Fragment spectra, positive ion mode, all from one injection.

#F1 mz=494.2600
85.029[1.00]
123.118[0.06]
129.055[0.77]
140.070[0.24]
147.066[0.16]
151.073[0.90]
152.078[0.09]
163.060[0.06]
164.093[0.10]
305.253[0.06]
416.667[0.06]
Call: Small ions: 123.118 C9H15+, 85.029 C4H5O2+. Formula: undetermined. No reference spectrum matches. Retention 184 s.

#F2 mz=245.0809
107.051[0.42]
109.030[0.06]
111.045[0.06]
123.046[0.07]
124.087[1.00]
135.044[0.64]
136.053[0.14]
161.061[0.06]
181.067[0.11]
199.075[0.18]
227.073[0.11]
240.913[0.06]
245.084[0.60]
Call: Losses from the precursor: CH2O2 to 199.075. Small ions: 111.045 C6H7O2+. Formula: undetermined. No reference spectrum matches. Retention 132 s.

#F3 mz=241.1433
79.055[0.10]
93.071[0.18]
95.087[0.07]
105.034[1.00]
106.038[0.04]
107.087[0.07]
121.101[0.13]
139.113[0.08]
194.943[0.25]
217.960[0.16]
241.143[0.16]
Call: Ion formula probably C13H21O4+. (p = 0.57). Retention 180 s.

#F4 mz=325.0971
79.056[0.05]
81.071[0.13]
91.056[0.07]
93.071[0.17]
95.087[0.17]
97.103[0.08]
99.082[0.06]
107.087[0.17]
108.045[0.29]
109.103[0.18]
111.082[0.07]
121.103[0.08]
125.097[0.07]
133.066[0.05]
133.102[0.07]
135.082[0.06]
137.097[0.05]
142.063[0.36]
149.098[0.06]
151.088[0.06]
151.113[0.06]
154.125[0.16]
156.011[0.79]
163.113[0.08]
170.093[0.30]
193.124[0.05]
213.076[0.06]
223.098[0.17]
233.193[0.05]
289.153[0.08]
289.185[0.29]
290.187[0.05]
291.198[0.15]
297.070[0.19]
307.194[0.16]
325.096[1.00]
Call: Small ions: 133.102 C10H13+, 125.097 C8H13O+, 111.082 C7H11O+, 95.087 C7H11+, 81.071 C6H9+. Formula: undetermined. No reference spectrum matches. Retention 214 s.

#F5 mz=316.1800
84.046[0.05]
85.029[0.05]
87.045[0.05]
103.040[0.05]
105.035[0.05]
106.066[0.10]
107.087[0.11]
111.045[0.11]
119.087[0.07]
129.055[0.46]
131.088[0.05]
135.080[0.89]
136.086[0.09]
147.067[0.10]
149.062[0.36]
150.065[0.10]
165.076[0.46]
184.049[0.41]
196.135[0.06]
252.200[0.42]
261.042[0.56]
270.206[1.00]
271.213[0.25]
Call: Small ions: 119.087 C9H11+, 107.087 C8H11+, 103.040 C4H7O3+, 85.029 C4H5O2+. Formula: undetermined. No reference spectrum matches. Retention 157 s.

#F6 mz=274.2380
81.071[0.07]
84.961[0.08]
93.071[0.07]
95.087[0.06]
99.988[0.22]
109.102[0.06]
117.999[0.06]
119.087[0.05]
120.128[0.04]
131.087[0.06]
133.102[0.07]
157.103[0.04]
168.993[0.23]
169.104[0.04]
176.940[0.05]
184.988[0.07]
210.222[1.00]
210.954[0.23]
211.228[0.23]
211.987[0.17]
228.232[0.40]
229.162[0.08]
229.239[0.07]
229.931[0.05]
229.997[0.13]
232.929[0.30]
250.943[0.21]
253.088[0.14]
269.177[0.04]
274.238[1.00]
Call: Losses from the precursor: CH2O2 to 228.232, CH2O2 + H2O to 210.222. Ion C15H32NO3+, likely [M+H]+ of C15H31NO3; structure open. Retention 210 s.

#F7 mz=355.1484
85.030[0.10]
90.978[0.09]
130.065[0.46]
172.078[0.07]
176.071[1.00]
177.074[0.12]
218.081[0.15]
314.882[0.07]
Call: Ion C16H23N2O7+, likely [M+H]+ of C16H22N2O7; structure open. A better scan would help confirm this. (p = 0.71). Retention 121 s.

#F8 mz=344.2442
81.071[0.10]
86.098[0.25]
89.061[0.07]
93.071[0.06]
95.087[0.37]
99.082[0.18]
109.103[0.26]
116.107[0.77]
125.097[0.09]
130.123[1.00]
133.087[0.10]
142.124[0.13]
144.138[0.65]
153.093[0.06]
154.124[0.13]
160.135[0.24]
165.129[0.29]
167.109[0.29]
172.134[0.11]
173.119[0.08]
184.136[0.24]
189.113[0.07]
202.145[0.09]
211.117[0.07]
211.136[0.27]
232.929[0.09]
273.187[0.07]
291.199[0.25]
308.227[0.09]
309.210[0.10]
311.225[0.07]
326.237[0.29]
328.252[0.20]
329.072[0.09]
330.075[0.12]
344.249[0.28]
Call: Ion formula probably C18H34NO5+. A better scan would help confirm this. (p = 0.87). Retention 181 s.

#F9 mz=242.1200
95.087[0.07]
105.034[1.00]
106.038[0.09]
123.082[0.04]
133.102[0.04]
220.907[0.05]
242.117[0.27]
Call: Formula candidates: C12H20NO2S+ 0.24. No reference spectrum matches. Retention 155 s.

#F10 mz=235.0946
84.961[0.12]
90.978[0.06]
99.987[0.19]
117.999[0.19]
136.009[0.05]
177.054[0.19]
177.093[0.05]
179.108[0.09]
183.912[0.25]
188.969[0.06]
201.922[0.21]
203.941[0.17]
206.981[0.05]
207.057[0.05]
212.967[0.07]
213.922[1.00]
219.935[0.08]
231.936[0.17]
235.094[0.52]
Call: Ion formula probably C11H16NaO4+. Another ion of the same compound would help confirm this. Some main peaks are unassigned, so the spectrum may be mixed. Retention 123 s.

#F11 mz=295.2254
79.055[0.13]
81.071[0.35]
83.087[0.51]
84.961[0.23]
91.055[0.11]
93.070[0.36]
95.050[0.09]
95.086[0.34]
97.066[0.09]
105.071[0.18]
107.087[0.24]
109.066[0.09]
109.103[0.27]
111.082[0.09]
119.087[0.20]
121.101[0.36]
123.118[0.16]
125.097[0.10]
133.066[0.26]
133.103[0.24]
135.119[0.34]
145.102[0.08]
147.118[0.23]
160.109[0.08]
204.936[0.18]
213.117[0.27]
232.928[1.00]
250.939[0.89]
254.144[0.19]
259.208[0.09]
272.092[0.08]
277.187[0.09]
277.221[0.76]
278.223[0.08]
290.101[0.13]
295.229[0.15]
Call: Ion formula C18H31O3+; adduct and structure open. A better scan would help confirm this. Some main peaks are unassigned, so the spectrum may be mixed. Retention 205 s.

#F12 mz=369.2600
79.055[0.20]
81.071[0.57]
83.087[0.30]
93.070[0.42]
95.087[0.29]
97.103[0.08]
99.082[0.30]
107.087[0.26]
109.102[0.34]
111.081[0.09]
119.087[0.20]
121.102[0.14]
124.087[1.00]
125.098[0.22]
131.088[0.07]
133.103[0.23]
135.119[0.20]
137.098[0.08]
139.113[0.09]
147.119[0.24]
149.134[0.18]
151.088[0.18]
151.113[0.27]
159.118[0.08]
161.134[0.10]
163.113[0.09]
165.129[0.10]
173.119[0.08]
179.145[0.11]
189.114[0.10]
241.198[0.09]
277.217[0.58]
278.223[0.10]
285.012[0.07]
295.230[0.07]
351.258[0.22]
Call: Small ions: 139.113 C9H15O+, 111.081 C7H11O+, 109.102 C8H13+, 93.070 C7H9+, 79.055 C6H7+. Formula: undetermined. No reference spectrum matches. Retention 211 s.

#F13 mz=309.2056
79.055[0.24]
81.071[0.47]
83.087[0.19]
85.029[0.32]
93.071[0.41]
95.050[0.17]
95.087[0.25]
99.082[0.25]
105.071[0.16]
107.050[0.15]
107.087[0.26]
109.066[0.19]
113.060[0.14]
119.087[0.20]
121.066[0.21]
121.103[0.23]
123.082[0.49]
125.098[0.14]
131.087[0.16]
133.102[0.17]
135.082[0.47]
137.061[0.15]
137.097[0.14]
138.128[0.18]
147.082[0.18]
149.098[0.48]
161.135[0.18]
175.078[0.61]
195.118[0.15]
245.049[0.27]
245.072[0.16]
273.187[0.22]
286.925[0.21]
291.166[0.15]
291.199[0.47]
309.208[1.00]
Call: Ion formula C18H29O4+; adduct and structure open. (p = 0.94). Retention 178 s.

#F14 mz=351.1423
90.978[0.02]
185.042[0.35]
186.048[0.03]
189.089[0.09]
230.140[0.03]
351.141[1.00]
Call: Losses from the precursor: C6H10O5 to 189.089. Formula: undetermined. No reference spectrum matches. Retention 182 s.

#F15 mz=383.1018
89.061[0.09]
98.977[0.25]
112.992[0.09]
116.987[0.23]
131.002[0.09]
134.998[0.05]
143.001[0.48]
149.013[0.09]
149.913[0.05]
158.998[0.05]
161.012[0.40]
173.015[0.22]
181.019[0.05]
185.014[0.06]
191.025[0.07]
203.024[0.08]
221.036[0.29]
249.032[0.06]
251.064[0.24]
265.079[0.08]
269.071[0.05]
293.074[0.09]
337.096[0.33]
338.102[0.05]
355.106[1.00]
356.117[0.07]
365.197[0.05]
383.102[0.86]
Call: Losses from the precursor: CO to 355.106, CH2O2 to 337.096. Small ions: 89.061 C4H9O2+. Formula: undetermined. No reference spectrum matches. Retention 162 s.

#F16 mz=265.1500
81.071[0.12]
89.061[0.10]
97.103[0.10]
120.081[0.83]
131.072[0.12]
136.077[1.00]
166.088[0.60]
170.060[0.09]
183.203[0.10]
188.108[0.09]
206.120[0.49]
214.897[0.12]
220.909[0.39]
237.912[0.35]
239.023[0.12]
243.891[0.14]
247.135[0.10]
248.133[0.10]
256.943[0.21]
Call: Small ions: 120.081 C8H10N+. Formula: undetermined. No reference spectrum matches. Retention 103 s.

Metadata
Source given for the study: Homo sapiens
Mass spectrometer: Q Exactive
Preparation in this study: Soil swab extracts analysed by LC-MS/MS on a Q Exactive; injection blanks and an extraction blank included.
Sample metadata: setting: pine forest; treatment: corpse decomposition; time: 12 days since placement; health: post rupture; material: soil beneath corpse left hip
Project: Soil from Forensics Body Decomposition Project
